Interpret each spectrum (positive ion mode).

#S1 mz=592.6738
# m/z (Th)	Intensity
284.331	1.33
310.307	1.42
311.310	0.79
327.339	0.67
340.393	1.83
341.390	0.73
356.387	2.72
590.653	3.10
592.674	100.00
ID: Ion formula C41H86N+; adduct and structure open. A better scan would help confirm this. Retention time: 10.0 min.

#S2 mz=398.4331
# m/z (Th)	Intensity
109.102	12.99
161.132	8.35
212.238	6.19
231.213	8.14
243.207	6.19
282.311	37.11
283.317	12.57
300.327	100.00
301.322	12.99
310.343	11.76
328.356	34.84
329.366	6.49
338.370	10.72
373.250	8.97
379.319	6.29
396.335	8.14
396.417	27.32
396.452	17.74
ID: Best ion formula, uncertain: C26H56NO+. A better scan would help confirm this. Retention time: 10.0 min.

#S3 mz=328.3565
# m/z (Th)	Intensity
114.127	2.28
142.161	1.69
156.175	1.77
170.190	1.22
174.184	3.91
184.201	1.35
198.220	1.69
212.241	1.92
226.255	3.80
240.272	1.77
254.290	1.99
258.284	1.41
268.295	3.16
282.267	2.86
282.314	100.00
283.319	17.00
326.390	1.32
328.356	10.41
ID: Ion formula C21H46NO+; adduct and structure open. A better scan would help confirm this. Retention time: 10.0 min.

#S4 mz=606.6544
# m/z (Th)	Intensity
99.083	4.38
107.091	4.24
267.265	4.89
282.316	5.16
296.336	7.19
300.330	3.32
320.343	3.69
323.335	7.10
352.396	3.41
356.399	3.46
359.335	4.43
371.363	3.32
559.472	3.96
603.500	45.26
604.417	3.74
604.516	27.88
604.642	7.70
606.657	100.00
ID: Reads as siloxane background ion. A better scan would help confirm this. Confidence 0.93. Retention time: 10.1 min.

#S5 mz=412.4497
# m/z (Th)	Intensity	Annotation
170.192	3.35
184.204	3.12
198.223	4.24	C13H28N+
212.236	2.84
226.254	2.78
282.316	94.24	C19H40N+
283.317	16.59
284.331	41.06	C19H42N+
285.334	7.97
296.326	2.62
300.326	100.00	C19H42NO+
301.329	19.25
310.345	8.97
312.362	3.04
328.356	5.90
410.434	4.73
410.474	11.71
412.446	18.25
ID: Best ion formula, uncertain: C27H58NO+. Confidence 0.74. Retention time: 10.1 min.

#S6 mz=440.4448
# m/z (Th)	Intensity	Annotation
95.088	7.79
142.118	7.89
156.175	32.64	C10H22N+
170.186	8.68
186.185	10.16	C11H24NO+
212.239	12.13	C14H30N+
226.265	8.87
282.325	10.06
298.318	12.52
315.313	8.58
336.362	44.87	C23H46N+
337.367	8.87
339.376	10.25
352.357	100.00	C23H46NO+ (loss of C5H12O)
353.358	26.93
354.370	48.71
384.381	10.46
437.493	10.95
ID: Best ion formula, uncertain: C28H58NO2+. Confidence 0.84. Retention time: 10.1 min.

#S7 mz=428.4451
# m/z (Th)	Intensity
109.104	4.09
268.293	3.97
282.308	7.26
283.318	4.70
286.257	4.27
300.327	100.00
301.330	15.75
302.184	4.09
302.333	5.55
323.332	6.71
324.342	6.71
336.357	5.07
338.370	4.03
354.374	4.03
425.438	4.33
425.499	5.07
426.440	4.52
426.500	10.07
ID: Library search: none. Tentative formulas, best first: C27H58NO2+ (27% of fragment height). Retention time: 10.1 min.

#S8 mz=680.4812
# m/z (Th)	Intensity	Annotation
176.153	2.35
383.142	5.01	C22H24O4P+
439.203	17.20	C26H32O4P+
440.202	9.64	C25H31NO4P+
495.267	100.00	C30H40O4P+
496.270	22.77
497.265	3.19
497.298	3.07
551.328	67.29	C34H48O4P+
552.332	29.08
607.298	2.32
607.394	52.78	C38H56O4P+ (loss of C4H11N)
608.291	2.49
608.390	14.14	C37H55NO4P+ (loss of C5H12)
609.401	3.59
663.459	33.59	C42H64O4P+ (loss of NH3)
664.452	12.51	C41H63NO4P+ (loss of CH4)
665.466	2.66
ID: [M+NH4]+ of C42H63O4P, probably Tris(2,4-di-tert-butylphenyl)phosphate, CC(C)(C)c1ccc(OP(=O)(Oc2ccc(C(C)(C)C)cc2C(C)(C)C)Oc2ccc(C(C)(C)C)cc2C(C)(C)C)c(C(C)(C)C)c1. Confidence 0.80. Retention time: 10.3 min.
Chance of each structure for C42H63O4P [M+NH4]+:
- Tris(2,4-di-tert-butylphenyl)phosphate, CC(C)(C)c1ccc(OP(=O)(Oc2ccc(C(C)(C)C)cc2C(C)(C)C)Oc2ccc(C(C)(C)C)cc2C(C)(C)C)c(C(C)(C)C)c1 (0.80)
- something else (0.20)

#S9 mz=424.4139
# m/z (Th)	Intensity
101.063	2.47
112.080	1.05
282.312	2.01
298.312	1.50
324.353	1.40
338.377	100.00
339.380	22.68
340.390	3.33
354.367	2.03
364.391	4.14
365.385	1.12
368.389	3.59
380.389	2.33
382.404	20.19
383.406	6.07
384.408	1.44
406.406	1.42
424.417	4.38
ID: Ion formula C27H54NO2+; adduct and structure open. A better scan would help confirm this. Retention time: 10.3 min.

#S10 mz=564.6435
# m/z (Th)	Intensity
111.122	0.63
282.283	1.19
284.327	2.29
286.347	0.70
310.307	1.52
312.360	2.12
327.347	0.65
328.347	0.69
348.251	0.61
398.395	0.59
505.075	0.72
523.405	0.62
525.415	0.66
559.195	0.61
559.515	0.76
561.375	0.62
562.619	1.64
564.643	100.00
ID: Best ion formula, uncertain: C39H82N+. Retention time: 10.3 min.

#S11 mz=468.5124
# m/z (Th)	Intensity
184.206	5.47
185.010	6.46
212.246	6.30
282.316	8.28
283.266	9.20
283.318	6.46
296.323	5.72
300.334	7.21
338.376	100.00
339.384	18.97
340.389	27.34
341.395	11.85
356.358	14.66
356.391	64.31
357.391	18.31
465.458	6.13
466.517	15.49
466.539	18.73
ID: Best ion formula, uncertain: C31H66NO+. Retention time: 10.4 min.

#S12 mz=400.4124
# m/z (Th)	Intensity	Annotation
95.087	5.20	C7H11+
136.101	4.08
142.163	4.71
282.280	8.23
282.316	100.00	C19H40N+
283.311	5.06
284.331	16.03	C19H42N+
285.342	9.28
296.334	6.12	C20H42N+
301.320	6.40
344.352	52.20	C21H46NO2+ (loss of C4H8)
345.354	10.55
366.404	4.08
368.399	5.91
381.404	4.08
397.375	6.26
398.372	5.20
398.420	4.08
ID: Best ion formula, uncertain: C25H54NO2+. A better scan would help confirm this. Confidence 0.73. Retention time: 10.4 min.

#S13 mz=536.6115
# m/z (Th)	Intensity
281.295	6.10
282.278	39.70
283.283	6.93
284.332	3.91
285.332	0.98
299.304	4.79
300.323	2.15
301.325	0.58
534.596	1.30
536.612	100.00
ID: Best ion formula, uncertain: C37H78N+. Retention time: 10.4 min.

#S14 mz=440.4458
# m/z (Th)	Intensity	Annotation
98.103	9.09
158.120	7.13
177.159	8.16
184.203	10.02
243.218	7.95
282.315	100.00	C19H40N+
283.315	11.36
286.288	9.19
300.323	30.57
336.359	12.40
338.378	15.19	C23H48N+
352.354	8.78
352.394	23.35	C24H50N+ (loss of C4H8O2)
353.357	13.94
353.400	9.30
364.390	7.64
422.423	9.92
438.511	7.34
ID: Best ion formula, uncertain: C28H58NO2+. Confidence 0.83. Retention time: 10.6 min.

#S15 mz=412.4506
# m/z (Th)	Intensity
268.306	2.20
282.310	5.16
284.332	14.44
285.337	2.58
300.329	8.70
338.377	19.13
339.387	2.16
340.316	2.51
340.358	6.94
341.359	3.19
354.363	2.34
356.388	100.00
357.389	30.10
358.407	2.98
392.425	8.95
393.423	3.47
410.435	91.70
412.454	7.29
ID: Best ion formula, uncertain: C27H58NO+. Retention time: 10.7 min.

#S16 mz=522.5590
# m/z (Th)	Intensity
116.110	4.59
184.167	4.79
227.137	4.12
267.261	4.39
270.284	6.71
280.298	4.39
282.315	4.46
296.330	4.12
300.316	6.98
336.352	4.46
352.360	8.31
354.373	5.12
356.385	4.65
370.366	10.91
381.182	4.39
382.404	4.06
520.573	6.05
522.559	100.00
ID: Best ion formula, uncertain: C35H72NO+. A better scan would help confirm this. Retention time: 10.7 min.

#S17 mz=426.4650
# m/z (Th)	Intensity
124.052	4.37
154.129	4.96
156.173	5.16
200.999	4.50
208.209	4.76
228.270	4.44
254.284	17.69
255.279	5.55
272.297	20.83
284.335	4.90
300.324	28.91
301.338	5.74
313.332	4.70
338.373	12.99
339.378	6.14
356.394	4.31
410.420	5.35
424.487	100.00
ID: Best ion formula, uncertain: C28H60NO+. A better scan would help confirm this. Some main peaks are unassigned, so the spectrum may be mixed. Retention time: 10.9 min.

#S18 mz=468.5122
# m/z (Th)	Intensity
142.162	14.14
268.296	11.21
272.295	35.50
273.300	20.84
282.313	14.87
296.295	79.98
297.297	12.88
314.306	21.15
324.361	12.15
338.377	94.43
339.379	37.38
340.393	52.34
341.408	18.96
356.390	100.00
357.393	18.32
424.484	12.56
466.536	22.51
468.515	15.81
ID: Ion formula C31H66NO+; adduct and structure open. A better scan would help confirm this. Retention time: 10.9 min.

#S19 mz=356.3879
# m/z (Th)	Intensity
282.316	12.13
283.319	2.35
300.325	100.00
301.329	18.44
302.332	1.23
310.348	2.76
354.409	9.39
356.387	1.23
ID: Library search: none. Tentative formulas, best first: C23H50NO+ (60% of fragment height). If right, neutral C23H49NO, [M+H]+. Assuming C23H50NO+: fragments: 300.325 C19H42NO+, 282.316 C19H40N+. Losses from the precursor: C4H8 to 300.325. Retention time: 11.0 min.

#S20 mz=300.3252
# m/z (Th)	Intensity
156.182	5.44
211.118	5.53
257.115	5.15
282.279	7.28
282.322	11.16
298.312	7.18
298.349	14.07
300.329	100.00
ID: Ion formula C19H42NO+; adduct and structure open. A better scan would help confirm this. Retention time: 11.0 min.

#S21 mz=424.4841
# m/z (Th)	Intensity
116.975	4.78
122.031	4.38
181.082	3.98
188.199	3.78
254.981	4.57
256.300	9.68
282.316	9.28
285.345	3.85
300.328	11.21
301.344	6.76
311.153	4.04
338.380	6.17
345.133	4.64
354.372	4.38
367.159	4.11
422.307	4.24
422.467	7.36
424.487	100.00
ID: Best ion formula, uncertain: C29H62N+. A better scan would help confirm this. Retention time: 11.1 min.

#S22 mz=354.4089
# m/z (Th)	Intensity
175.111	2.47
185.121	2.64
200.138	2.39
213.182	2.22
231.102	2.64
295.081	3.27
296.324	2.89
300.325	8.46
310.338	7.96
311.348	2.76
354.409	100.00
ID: Best ion formula, uncertain: C24H52N+. Retention time: 11.1 min.

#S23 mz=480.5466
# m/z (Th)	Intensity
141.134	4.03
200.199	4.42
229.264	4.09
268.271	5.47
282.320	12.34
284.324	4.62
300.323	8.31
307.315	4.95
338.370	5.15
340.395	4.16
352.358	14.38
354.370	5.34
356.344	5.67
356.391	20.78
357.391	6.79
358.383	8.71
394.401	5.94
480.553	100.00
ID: Best ion formula, uncertain: C33H70N+. A better scan would help confirm this. Retention time: 11.2 min.

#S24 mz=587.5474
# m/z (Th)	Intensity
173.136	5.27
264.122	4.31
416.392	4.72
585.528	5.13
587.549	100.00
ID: Ion formula C36H72N2NaO2+; adduct and structure open. This ion alone may not settle the call. Retention time: 11.4 min.

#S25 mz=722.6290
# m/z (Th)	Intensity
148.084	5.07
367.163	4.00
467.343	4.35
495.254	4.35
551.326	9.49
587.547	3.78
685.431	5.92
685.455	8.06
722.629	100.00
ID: Best ion formula, uncertain: C42H85NNaO6+. This ion alone may not settle the call. Retention time: 11.5 min.

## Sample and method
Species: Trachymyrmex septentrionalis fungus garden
Mass spectrometer: maXis
This injection: method: C18 reversed phase, ESI positive, maXis Q-TOF; material: fungus garden; extract: dichloromethane:methanol 2:1
Data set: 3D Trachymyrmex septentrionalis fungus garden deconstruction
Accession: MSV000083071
